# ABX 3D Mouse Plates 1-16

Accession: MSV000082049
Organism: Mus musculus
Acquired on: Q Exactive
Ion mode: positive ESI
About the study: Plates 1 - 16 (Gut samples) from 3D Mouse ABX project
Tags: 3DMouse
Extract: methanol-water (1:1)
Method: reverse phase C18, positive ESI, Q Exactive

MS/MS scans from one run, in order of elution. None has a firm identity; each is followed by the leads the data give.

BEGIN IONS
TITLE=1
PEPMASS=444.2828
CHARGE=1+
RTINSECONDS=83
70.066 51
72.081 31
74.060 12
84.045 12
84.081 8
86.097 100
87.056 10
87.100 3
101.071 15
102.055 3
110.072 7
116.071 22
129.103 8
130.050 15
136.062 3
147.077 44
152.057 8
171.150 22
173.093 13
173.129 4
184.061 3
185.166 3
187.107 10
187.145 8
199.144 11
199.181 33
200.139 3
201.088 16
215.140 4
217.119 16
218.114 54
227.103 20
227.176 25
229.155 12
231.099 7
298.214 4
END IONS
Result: Tentative composition C20H38N5O6+. Another ion of the same compound would help confirm this. Confidence 0.57.
Annotated peaks: 70.066 C4H8N+; 72.081 C4H10N+; 74.060 C3H8NO+; 84.045 C4H6NO+; 84.081 C5H10N+; 86.097 C5H12N+; 87.056 C3H7N2O+; 101.071 C4H9N2O+; 110.072 C5H8N3+; 116.071 C5H10NO2+; 129.103 C6H13N2O+; 130.050 C5H8NO3+; 147.077 C5H11N2O3+; 152.057 C5H6N5O+; 171.150 C9H19N2O+; 173.093 C7H13N2O3+; 173.129 C8H17N2O2+; 187.107 C8H15N2O3+; 187.145 C9H19N2O2+; 199.144 C10H19N2O2+; 199.181 C11H23N2O+; 201.088 C8H13N2O4+; 217.119 C9H17N2O4+; 218.114 C8H16N3O4+; 227.103 C10H15N2O4+; 227.176 C12H23N2O2+; 229.155 C11H21N2O3+; 231.099 C9H15N2O5+

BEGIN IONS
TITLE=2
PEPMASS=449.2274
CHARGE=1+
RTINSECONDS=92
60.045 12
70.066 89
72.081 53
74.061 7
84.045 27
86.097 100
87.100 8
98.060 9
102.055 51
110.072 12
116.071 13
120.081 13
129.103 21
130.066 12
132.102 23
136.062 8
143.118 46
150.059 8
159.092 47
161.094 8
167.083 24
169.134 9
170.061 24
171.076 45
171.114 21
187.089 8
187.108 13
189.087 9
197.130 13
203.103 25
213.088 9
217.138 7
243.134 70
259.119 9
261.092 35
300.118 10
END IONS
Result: By mass alone: 171.076 C7H11N2O3+, 169.134 C9H17N2O+, 159.092 C10H11N2+, 143.118 C7H15N2O+, 136.062 C5H6N5+, 132.102 C6H14NO2+, 130.066 C9H8N+, 120.081 C8H10N+, 116.071 C5H10NO2+, 110.072 C5H8N3+, 102.055 C4H8NO2+, 98.060 C5H8NO+, 86.097 C5H12N+, 84.045 C4H6NO+, 74.061 C3H8NO+, 72.081 C4H10N+, 70.066 C4H8N+, 60.045 C2H6NO+. Commonly read as 159.092 (tryptophan immonium), 86.097 (leucine or isoleucine immonium), 84.045 (glutamate or glutamine fragment), though other structures fit.

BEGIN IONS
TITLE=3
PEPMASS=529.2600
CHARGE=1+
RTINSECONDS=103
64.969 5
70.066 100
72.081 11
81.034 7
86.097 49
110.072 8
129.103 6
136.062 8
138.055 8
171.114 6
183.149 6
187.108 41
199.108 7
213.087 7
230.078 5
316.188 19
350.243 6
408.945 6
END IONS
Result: By mass alone: 138.055 C7H8NO2+, 136.062 C5H6N5+, 129.103 C6H13N2O+, 110.072 C5H8N3+, 86.097 C5H12N+, 81.034 C5H5O+, 72.081 C4H10N+, 70.066 C4H8N+. Commonly read as 86.097 (leucine or isoleucine immonium), 70.066 (proline immonium), though other structures fit.

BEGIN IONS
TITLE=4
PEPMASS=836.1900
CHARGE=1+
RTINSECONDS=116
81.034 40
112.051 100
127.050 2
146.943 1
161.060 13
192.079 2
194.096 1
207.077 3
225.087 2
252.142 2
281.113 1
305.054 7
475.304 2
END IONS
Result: Tentative composition C29H40N7O18P2+. Confidence 0.56.
Chance of each structure for C29H39N7O18P2 [M+H]+: Cc1cn(C2CC(O)C(COP(=O)(O)OC3CC(n4ccc(N)nc4=O)OC3COP(=O)(O)OC3CC(n4cc(C)c(=O)[nH]c4=O)OC3CO)O2)c(=O)[nH]c1=O, p=0.23; Cc1cn(C2CC(OP(=O)(O)OCC3OC(n4cc(C)c(=O)[nH]c4=O)CC3OP(=O)(O)OCC3OC(n4ccc(N)nc4=O)CC3O)C(CO)O2)c(=O)[nH]c1=O, p=0.20; Cc1cn(C2CC(O)C(COP(=O)(O)OC3CC(n4cc(C)c(=O)[nH]c4=O)OC3COP(=O)(O)OC3CC(n4ccc(N)nc4=O)OC3CO)O2)c(=O)[nH]c1=O (in silico), p=0.03; none of these, p=0.54
Annotated peaks: 81.034 C5H5O+; 112.051 C4H6N3O+

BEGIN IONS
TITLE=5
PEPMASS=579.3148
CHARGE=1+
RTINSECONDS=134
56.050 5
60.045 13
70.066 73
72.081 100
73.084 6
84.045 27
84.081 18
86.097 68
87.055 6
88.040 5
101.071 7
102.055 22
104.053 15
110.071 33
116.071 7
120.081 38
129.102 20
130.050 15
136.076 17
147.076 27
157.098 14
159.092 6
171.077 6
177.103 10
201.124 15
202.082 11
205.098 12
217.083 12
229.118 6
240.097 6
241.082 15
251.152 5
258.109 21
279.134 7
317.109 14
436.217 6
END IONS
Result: Tentative composition C27H43N6O8+. Another ion of the same compound would help confirm this. Confidence 0.89.
Annotated peaks: 56.050 C3H6N+; 60.045 C2H6NO+; 70.066 C4H8N+; 72.081 C4H10N+; 84.045 C4H6NO+; 84.081 C5H10N+; 86.097 C5H12N+; 87.055 C3H7N2O+; 88.040 C3H6NO2+; 101.071 C4H9N2O+; 102.055 C4H8NO2+; 110.071 C5H8N3+; 116.071 C5H10NO2+; 120.081 C8H10N+; 129.102 C6H13N2O+; 130.050 C5H8NO3+; 136.076 C8H10NO+; 147.076 C5H11N2O3+; 157.098 C7H13N2O2+; 159.092 C10H11N2+; 171.077 C7H11N2O3+; 177.103 C10H13N2O+; 201.124 C9H17N2O3+; 202.082 C7H12N3O4+; 205.098 C11H13N2O2+; 217.083 C8H13N2O5+; 229.118 C10H17N2O4+; 240.097 C10H14N3O4+; 241.082 C10H13N2O5+; 258.109 C10H16N3O5+; 279.134 C14H19N2O4+; 317.109 C11H17N4O7+

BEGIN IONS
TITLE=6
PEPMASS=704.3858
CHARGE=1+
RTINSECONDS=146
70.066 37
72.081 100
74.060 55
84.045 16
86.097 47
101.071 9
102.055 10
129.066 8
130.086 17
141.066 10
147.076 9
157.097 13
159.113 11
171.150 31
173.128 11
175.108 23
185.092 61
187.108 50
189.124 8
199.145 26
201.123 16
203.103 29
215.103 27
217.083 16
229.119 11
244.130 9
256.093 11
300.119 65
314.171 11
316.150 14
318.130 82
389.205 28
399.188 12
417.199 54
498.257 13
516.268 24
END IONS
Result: By mass alone: 171.150 C9H19N2O+, 159.113 C7H15N2O2+, 157.097 C7H13N2O2+, 147.076 C5H11N2O3+, 141.066 C6H9N2O2+, 130.086 C6H12NO2+, 129.066 C5H9N2O2+, 102.055 C4H8NO2+, 101.071 C4H9N2O+, 86.097 C5H12N+, 84.045 C4H6NO+, 74.060 C3H8NO+, 72.081 C4H10N+, 70.066 C4H8N+. Commonly read as 86.097 (leucine or isoleucine immonium), 84.045 (glutamate or glutamine fragment), 70.066 (proline immonium), though other structures fit.

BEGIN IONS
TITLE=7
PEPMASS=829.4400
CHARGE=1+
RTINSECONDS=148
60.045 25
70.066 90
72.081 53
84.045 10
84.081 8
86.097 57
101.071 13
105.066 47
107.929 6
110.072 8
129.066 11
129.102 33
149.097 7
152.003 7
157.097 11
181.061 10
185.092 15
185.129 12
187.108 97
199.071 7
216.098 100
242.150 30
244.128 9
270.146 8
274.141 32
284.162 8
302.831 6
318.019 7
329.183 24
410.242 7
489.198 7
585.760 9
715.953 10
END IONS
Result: By mass alone: 129.102 C6H13N2O+, 129.066 C5H9N2O2+, 110.072 C5H8N3+, 105.066 C3H9N2O2+, 101.071 C4H9N2O+, 86.097 C5H12N+, 84.081 C5H10N+, 84.045 C4H6NO+, 72.081 C4H10N+, 70.066 C4H8N+, 60.045 C2H6NO+. Commonly read as 86.097 (leucine or isoleucine immonium), 70.066 (proline immonium), though other structures fit.

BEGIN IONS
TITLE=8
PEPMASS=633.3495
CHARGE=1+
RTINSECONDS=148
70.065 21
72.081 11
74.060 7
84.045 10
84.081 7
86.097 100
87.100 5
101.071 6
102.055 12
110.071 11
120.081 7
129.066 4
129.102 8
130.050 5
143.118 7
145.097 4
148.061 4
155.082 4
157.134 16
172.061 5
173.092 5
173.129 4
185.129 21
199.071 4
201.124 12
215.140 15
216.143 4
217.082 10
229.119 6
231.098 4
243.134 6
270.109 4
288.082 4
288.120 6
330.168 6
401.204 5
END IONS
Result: Tentative formulas, best first: C32H49N4O9+, score 0.14. By mass alone: 173.092 C7H13N2O3+, 157.134 C8H17N2O+, 143.118 C7H15N2O+, 129.102 C6H13N2O+, 120.081 C8H10N+, 110.071 C5H8N3+, 102.055 C4H8NO2+, 101.071 C4H9N2O+, 86.097 C5H12N+, 84.081 C5H10N+, 84.045 C4H6NO+, 74.060 C3H8NO+, 72.081 C4H10N+, 70.065 C4H8N+. Commonly read as 86.097 (leucine or isoleucine immonium), 70.065 (proline immonium), though other structures fit.

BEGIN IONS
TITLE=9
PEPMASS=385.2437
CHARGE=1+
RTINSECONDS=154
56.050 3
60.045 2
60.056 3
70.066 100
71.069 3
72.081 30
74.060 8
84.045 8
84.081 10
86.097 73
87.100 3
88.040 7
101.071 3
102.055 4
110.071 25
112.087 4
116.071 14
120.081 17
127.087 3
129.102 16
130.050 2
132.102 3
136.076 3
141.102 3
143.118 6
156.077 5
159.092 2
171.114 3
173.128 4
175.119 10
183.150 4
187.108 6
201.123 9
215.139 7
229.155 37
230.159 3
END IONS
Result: C18H33N4O5+; most likely C18H32N4O5 as [M+H]+. No structure assigned. Confidence 0.82.
Annotated peaks: 70.066 C4H8N+; 72.081 C4H10N+; 74.060 C3H8NO+; 84.045 C4H6NO+; 84.081 C5H10N+; 86.097 C5H12N+; 88.040 C3H6NO2+; 110.071 C5H8N3+; 116.071 C5H10NO2+; 120.081 C8H10N+; 129.102 C6H13N2O+; 143.118 C7H15N2O+; 156.077 C6H10N3O2+; 175.119 C6H15N4O2+; 183.150 C10H19N2O+; 187.108 C8H15N2O3+; 201.123 C9H17N2O3+; 215.139 C10H19N2O3+; 229.155 C11H21N2O3+

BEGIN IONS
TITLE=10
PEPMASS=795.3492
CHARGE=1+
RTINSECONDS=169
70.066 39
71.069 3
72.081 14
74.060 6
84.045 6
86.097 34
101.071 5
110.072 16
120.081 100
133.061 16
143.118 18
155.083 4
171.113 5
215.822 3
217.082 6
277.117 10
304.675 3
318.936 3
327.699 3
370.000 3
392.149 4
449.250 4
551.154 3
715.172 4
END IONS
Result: By mass alone: 143.118 C7H15N2O+, 120.081 C8H10N+, 110.072 C5H8N3+, 101.071 C4H9N2O+, 86.097 C5H12N+, 84.045 C4H6NO+, 74.060 C3H8NO+, 72.081 C4H10N+, 70.066 C4H8N+. Commonly read as 120.081 (phenylalanine immonium), 110.072 (histidine immonium), 86.097 (leucine or isoleucine immonium), though other structures fit.

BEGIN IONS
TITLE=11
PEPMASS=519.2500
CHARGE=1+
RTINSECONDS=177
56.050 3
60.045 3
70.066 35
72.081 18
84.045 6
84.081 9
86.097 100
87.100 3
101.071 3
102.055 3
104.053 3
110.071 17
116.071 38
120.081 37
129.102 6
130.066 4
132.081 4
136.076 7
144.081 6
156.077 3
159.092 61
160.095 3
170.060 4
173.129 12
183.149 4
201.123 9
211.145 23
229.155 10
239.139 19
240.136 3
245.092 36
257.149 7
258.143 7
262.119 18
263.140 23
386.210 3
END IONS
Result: By mass alone: 173.129 C8H17N2O2+, 159.092 C10H11N2+, 144.081 C10H10N+, 136.076 C8H10NO+, 129.102 C6H13N2O+, 120.081 C8H10N+, 116.071 C5H10NO2+, 110.071 C5H8N3+, 86.097 C5H12N+, 84.081 C5H10N+, 84.045 C4H6NO+, 72.081 C4H10N+, 70.066 C4H8N+. Commonly read as 159.092 (tryptophan immonium), 120.081 (phenylalanine immonium), 110.071 (histidine immonium), though other structures fit.

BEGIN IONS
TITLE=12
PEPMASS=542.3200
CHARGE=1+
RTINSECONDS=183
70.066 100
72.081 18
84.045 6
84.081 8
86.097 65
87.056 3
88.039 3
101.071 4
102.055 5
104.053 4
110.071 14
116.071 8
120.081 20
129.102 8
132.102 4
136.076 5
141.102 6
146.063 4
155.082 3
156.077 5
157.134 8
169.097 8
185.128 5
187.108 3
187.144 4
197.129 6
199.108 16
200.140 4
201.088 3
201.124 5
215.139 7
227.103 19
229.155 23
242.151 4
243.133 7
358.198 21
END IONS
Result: C25H44N5O8+; most likely C25H43N5O8 as [M+H]+. No structure assigned. Confidence 0.73.
Annotated peaks: 70.066 C4H8N+; 72.081 C4H10N+; 84.045 C4H6NO+; 84.081 C5H10N+; 86.097 C5H12N+; 102.055 C4H8NO2+; 110.071 C5H8N3+; 116.071 C5H10NO2+; 120.081 C8H10N+; 129.102 C6H13N2O+; 132.102 C6H14NO2+; 136.076 C8H10NO+; 141.102 C7H13N2O+; 156.077 C6H10N3O2+; 157.134 C8H17N2O+; 169.097 C8H13N2O2+; 185.128 C9H17N2O2+; 187.144 C9H19N2O2+; 197.129 C10H17N2O2+; 199.108 C9H15N2O3+; 201.124 C9H17N2O3+; 215.139 C10H19N2O3+; 227.103 C10H15N2O4+; 229.155 C11H21N2O3+; 358.198 C16H28N3O6+

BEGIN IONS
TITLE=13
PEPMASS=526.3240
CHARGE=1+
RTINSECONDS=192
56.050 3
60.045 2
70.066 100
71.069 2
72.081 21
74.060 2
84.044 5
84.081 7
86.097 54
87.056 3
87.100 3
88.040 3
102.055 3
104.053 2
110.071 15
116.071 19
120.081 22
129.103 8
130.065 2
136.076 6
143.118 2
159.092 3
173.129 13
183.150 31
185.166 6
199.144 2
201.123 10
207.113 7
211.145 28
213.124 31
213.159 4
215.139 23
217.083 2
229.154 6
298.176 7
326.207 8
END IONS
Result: C25H44N5O7+; most likely C25H43N5O7 as [M+H]+. No structure assigned. Class: Polypeptides. A better scan would help confirm this. Confidence 0.92.
Chance of each structure for C25H43N5O7 [M+H]+: CC(C)CC(N)C(=O)N1CCCC1C(=O)N1CCCC1C(=O)NC(C(=O)NC(C(=O)O)C(C)O)C(C)C (in silico), p=0.10; CCC(C)C(N)C(=O)N1CCCC1C(=O)N1CCCC1C(=O)NC(C(=O)NC(C(=O)O)C(C)O)C(C)C (in silico), p=0.03; none of these, p=0.87
Annotated peaks: 70.066 C4H8N+; 72.081 C4H10N+; 84.044 C4H6NO+; 84.081 C5H10N+; 86.097 C5H12N+; 110.071 C5H8N3+; 116.071 C5H10NO2+; 120.081 C8H10N+; 129.103 C6H13N2O+; 136.076 C8H10NO+; 173.129 C8H17N2O2+; 183.150 C10H19N2O+; 185.166 C10H21N2O+; 201.123 C9H17N2O3+; 207.113 C11H15N2O2+; 211.145 C11H19N2O2+; 213.124 C10H17N2O3+; 215.139 C10H19N2O3+; 229.154 C11H21N2O3+; 298.176 C14H24N3O4+; 326.207 C16H28N3O4+

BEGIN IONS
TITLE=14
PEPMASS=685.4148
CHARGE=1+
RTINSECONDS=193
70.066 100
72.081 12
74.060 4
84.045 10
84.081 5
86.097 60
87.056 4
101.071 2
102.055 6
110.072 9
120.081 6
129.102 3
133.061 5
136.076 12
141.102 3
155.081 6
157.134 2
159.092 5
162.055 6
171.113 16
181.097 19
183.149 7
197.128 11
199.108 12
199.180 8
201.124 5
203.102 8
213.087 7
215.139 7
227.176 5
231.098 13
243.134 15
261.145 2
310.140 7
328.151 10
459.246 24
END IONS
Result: By mass alone: 171.113 C8H15N2O2+, 159.092 C10H11N2+, 155.081 C7H11N2O2+, 136.076 C8H10NO+, 120.081 C8H10N+, 110.072 C5H8N3+, 102.055 C4H8NO2+, 86.097 C5H12N+, 84.045 C4H6NO+, 72.081 C4H10N+, 70.066 C4H8N+. Commonly read as 86.097 (leucine or isoleucine immonium), 70.066 (proline immonium), though other structures fit.

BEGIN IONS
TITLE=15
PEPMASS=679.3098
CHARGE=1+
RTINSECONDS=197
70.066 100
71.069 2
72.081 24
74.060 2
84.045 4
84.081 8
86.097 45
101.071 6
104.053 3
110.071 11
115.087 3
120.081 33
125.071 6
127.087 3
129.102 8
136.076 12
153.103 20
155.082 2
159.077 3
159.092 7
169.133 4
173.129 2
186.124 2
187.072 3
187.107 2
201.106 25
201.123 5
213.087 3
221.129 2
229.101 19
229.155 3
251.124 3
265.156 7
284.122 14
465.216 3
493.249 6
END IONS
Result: By mass alone: 159.092 C10H11N2+, 153.103 C8H13N2O+, 136.076 C8H10NO+, 129.102 C6H13N2O+, 125.071 C6H9N2O+, 120.081 C8H10N+, 110.071 C5H8N3+, 101.071 C4H9N2O+, 86.097 C5H12N+, 84.081 C5H10N+, 72.081 C4H10N+, 70.066 C4H8N+. Commonly read as 120.081 (phenylalanine immonium), 86.097 (leucine or isoleucine immonium), 70.066 (proline immonium), though other structures fit.
